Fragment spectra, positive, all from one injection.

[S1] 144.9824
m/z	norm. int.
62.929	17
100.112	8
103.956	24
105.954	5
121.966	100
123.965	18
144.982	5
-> Likely inorganic or metal-containing ion. Confidence 0.80. Eluted at 437 s.

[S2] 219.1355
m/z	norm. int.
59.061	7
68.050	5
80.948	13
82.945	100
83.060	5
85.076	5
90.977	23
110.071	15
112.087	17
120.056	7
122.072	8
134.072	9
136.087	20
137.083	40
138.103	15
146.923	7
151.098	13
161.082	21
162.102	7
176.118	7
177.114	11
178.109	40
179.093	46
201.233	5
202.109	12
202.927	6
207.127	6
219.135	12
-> Composition C10H15N6+; not identified further. A better scan would help confirm this. Confidence 0.95. Eluted at 438 s.
Annotated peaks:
  m/z 59.061 C2H7N2+ (C8H8N4 lost)
  m/z 68.050 C4H6N+ (C6H9N5 lost)
  m/z 83.060 C4H7N2+ (C6H8N4 lost)
  m/z 85.076 C4H9N2+ (C6H6N4 lost)
  m/z 110.071 C5H8N3+ (C5H7N3 lost)
  m/z 112.087 C5H10N3+ (C5H5N3 lost)
  m/z 120.056 C6H6N3+ (C4H9N3 lost)
  m/z 122.072 C6H8N3+ (C4H7N3 lost)
  m/z 134.072 C7H8N3+ (C3H7N3 lost)
  m/z 136.087 C7H10N3+ (C3H5N3 lost)
  m/z 137.083 C6H9N4+ (C4H6N2 lost)
  m/z 138.103 C7H12N3+ (C3H3N3 lost)
  m/z 151.098 C7H11N4+ (C3H4N2 lost)
  m/z 161.082 C8H9N4+ (C2H6N2 lost)
  m/z 162.102 C9H12N3+ (CH3N3 lost)
  m/z 178.109 C8H12N5+ (C2H3N lost)
  m/z 202.109 C10H12N5+ (NH3 lost)
  m/z 219.135 precursor

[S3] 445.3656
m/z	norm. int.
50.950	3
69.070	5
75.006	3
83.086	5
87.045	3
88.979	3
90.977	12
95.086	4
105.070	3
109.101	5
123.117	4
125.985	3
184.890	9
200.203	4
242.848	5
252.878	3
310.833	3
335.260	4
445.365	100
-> Composition C27H50NaO3+; not identified further. Another ion of the same compound would help confirm this. Eluted at 431 s.

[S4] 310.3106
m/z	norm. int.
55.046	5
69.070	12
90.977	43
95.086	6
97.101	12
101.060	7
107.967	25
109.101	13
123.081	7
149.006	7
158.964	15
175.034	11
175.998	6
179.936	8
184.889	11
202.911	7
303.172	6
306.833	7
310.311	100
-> Tentative composition C20H40NO+. A better scan would help confirm this. Eluted at 441 s.

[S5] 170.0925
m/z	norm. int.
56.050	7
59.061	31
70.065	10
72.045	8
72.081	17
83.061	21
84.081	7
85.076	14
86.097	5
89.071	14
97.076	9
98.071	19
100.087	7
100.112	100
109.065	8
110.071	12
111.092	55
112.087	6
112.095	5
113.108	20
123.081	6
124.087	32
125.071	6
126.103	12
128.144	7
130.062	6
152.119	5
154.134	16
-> Ion C7H12N3O2+, likely [M+H]+ of C7H11N3O2; structure open. Confidence 0.78. Eluted at 441 s.
Structure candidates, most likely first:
  1-Methyl-L-histidine, Cn1cnc(CC(N)C(=O)O)c1 as [M+H]+ (6%)
  3-methylhistidine, C[n+]1c[nH]cc1CC(N)C(=O)O as [M+H]+ (6%)
  2-(1H-imidazol-5-ylmethylamino)propanoic acid, CC(NCc1cnc[nH]1)C(=O)O as [M+H]+ (4%)
  not listed (84%)
Annotated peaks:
  m/z 56.050 C3H6N+ (C4H6N2O2 lost)
  m/z 59.061 C2H7N2+ (C5H5NO2 lost)
  m/z 70.065 C4H8N+ (C3H4N2O2 lost)
  m/z 72.045 C3H6NO+ (C4H6N2O lost)
  m/z 72.081 C4H10N+ (C3H2N2O2 lost)
  m/z 83.061 C4H7N2+ (C3H5NO2 lost)
  m/z 84.081 C5H10N+ (C2H2N2O2 lost)
  m/z 85.076 C4H9N2+ (C3H3NO2 lost)
  m/z 86.097 C5H12N+ (C2N2O2 lost)
  m/z 89.071 C3H9N2O+ (C4H3NO lost)
  m/z 97.076 C5H9N2+ (C2H3NO2 lost)
  m/z 98.071 C4H8N3+ (C3H4O2 lost)
  m/z 100.087 C4H10N3+ (C3H2O2 lost)
  m/z 110.071 C5H8N3+ (C2H4O2 lost)
  m/z 111.092 C6H11N2+ (CHNO2 lost)
  m/z 112.087 C5H10N3+ (C2H2O2 lost)
  m/z 124.087 C6H10N3+ (CH2O2 lost)
  m/z 125.071 C6H9N2O+ (CH3NO lost)
  m/z 126.103 C6H12N3+ (CO2 lost)
  m/z 130.062 C4H8N3O2+ (C3H4 lost)

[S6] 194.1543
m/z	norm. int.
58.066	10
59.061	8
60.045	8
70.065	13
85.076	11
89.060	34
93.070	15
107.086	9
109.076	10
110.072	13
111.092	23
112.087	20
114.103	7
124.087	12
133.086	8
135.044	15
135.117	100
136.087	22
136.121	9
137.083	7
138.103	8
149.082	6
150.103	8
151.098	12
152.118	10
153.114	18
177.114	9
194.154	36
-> Tentative composition C12H20NO+. This spectrum alone may not be enough to confirm it. Eluted at 441 s.

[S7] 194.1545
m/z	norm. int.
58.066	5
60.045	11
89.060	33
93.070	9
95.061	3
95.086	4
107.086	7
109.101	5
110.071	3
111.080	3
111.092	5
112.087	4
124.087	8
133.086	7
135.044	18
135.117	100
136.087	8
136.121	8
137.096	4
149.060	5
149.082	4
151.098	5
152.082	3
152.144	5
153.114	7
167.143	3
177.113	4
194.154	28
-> Ion C12H20NO+, likely [M+H]+ of C12H19NO; structure open. A better scan would help confirm this. Confidence 0.79. Eluted at 419 s.
Annotated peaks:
  m/z 58.066 C3H8N+ (C9H12O lost)
  m/z 60.045 C2H6NO+ (C10H14 lost)
  m/z 93.070 C7H9+ (C5H11NO lost)
  m/z 107.086 C8H11+ (C4H9NO lost)
  m/z 109.101 C8H13+ (C4H7NO lost)
  m/z 135.117 C10H15+ (C2H5NO lost)
  m/z 152.144 C10H18N+ (C2H2O lost)
  m/z 194.154 precursor

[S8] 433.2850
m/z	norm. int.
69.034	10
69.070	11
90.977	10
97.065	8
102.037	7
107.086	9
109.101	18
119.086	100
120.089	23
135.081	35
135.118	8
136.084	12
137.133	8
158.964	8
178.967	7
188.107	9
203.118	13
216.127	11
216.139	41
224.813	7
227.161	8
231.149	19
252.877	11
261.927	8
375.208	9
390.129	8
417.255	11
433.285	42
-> [M+H]+ of C28H36N2O2; best candidate, uncertain: CCOc1ccc2c(c1)C(C)=CC(C)(C)N2c1cc(OCC)cc2c1NC(C)(C)C=C2C. A better scan would help confirm this. Confidence 0.69. Eluted at 430 s.
Structure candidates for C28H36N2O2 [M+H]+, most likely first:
  CCOc1ccc2c(c1)C(C)=CC(C)(C)N2c1cc(OCC)cc2c1NC(C)(C)C=C2C (69%)
  not listed (31%)
Annotated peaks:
  m/z 69.034 C4H5O+
  m/z 69.070 C5H9+
  m/z 97.065 C6H9O+
  m/z 107.086 C8H11+
  m/z 109.101 C8H13+
  m/z 119.086 C9H11+
  m/z 135.081 C9H11O+
  m/z 135.118 C10H15+
  m/z 137.133 C10H17+
  m/z 188.107 C12H14NO+
  m/z 203.118 C12H15N2O+
  m/z 216.139 C14H18NO+
  m/z 231.149 C14H19N2O+
  m/z 375.208 C24H27N2O2+ (C4H10 lost)
  m/z 417.255 C27H33N2O2+ (CH4 lost)
  m/z 433.285 precursor

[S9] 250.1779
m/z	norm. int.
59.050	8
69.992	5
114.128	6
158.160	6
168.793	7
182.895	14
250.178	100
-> Composition C13H25NNaO2+; not identified further. Another ion of the same compound would help confirm this. Eluted at 417 s.

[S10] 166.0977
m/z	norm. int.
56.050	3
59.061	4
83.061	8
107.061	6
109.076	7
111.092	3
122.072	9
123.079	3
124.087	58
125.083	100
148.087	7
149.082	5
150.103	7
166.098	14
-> Composition C8H12N3O+; not identified further. A better scan would help confirm this. Eluted at 440 s.

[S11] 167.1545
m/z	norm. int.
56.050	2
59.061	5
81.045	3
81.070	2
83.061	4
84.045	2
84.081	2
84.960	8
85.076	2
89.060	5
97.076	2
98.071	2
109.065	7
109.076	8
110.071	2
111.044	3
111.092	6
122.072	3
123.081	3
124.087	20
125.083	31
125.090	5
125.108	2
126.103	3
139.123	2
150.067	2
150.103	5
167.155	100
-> Tentative composition C10H19N2+. This spectrum alone may not be enough to confirm it. Eluted at 417 s.

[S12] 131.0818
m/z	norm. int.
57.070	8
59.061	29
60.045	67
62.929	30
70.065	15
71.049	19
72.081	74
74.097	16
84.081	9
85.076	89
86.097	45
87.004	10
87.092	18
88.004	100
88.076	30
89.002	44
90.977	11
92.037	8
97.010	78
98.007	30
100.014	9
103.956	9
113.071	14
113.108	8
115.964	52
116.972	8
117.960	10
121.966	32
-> Ion C5H11N2O2+, likely [M+H]+ of C5H10N2O2; structure open. Much of the strong signal is not assigned to this ion. Eluted at 426 s.

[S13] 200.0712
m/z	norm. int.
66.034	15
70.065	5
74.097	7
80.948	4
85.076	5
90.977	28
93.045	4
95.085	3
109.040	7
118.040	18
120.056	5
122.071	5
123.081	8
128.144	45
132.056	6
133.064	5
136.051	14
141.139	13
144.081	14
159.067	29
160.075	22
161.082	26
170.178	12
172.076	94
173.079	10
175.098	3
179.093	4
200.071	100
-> Precursor loses CO to 172.076. Fragments with one fitting formula: 144.081 C10H10N+, 122.071 C6H8N3+, 120.056 C6H6N3+, 85.076 C4H9N2+, 66.034 C4H4N+. Eluted at 431 s.

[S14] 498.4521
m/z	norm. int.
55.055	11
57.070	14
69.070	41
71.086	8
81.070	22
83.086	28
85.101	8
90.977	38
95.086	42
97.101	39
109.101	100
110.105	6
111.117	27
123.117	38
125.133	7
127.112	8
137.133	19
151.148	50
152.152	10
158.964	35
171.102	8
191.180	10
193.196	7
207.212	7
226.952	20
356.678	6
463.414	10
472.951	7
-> Tentative composition C30H60NO4+. Confidence 0.61. Eluted at 442 s.
Annotated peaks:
  m/z 55.055 C4H7+
  m/z 57.070 C4H9+
  m/z 69.070 C5H9+
  m/z 71.086 C5H11+
  m/z 81.070 C6H9+
  m/z 83.086 C6H11+
  m/z 85.101 C6H13+
  m/z 95.086 C7H11+
  m/z 97.101 C7H13+
  m/z 109.101 C8H13+
  m/z 111.117 C8H15+
  m/z 123.117 C9H15+
  m/z 125.133 C9H17+
  m/z 127.112 C8H15O+
  m/z 137.133 C10H17+
  m/z 151.148 C11H19+
  m/z 171.102 C9H15O3+
  m/z 191.180 C14H23+
  m/z 193.196 C14H25+
  m/z 207.212 C15H27+
  m/z 463.414 C30H55O3+ (H2O + NH3 lost)

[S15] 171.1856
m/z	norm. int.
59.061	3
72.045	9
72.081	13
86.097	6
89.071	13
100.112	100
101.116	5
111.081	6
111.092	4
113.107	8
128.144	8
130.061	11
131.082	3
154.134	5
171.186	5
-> Ion C10H23N2+, likely [M+H]+ of C10H22N2; structure open. Confidence 0.87. Eluted at 424 s.
Annotated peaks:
  m/z 72.081 C4H10N+ (C6H13N lost)
  m/z 86.097 C5H12N+ (C5H11N lost)
  m/z 100.112 C6H14N+ (C4H9N lost)
  m/z 113.107 C6H13N2+ (C4H10 lost)
  m/z 128.144 C8H18N+ (C2H5N lost)
  m/z 171.186 precursor

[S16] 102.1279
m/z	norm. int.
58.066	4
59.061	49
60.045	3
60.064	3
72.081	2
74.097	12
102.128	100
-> Composition C6H16N+; not identified further. Eluted at 426 s.

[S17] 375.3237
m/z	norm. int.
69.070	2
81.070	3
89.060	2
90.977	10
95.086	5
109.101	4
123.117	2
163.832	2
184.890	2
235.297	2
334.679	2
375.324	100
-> Ion C23H44NaO2+, likely [M+Na]+ of C23H44O2; structure open. Another ion of the same compound would help confirm this. Confidence 0.82. Eluted at 422 s.
Annotated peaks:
  m/z 69.070 C5H9+
  m/z 81.070 C6H9+
  m/z 95.086 C7H11+
  m/z 109.101 C8H13+
  m/z 123.117 C9H15+
  m/z 375.324 precursor

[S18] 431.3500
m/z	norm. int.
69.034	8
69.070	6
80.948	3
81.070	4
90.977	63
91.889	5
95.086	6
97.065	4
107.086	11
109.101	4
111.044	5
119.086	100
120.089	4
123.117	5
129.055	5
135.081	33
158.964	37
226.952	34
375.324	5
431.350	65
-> Fragments with one fitting formula: 135.081 C9H11O+, 129.055 C6H9O3+, 123.117 C9H15+, 119.086 C9H11+, 111.044 C6H7O2+, 107.086 C8H11+, 95.086 C7H11+, 69.070 C5H9+, 69.034 C4H5O+. Eluted at 422 s.

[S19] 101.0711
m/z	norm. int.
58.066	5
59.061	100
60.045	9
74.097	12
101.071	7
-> Ion C4H9N2O+, likely [M+H]+ of C4H8N2O; structure open. Likely class: Carboxylic acids and derivatives. Confidence 0.82. Eluted at 423 s.
Structure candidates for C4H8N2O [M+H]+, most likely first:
  N-(1-aminoethylidene)acetamide, CC(=O)N=C(C)N (20%)
  N-(methyliminomethyl)acetamide, CN=CNC(C)=O (5%)
  not listed (75%)
Annotated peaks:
  m/z 58.066 C3H8N+ (HNCO lost)
  m/z 59.061 C2H7N2+ (C2H2O lost)
  m/z 60.045 C2H6NO+ (C2H3N lost)
  m/z 101.071 precursor

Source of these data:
Organism or sample type: Mus musculus
Mass spectrometer: Q Exactive
Study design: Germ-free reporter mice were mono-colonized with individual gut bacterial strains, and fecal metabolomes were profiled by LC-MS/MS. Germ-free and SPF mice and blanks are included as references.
Treatment: mono-colonized with Prevotella copri
Material: feces
Data set: Mono-Colonized GF Reporter Mice
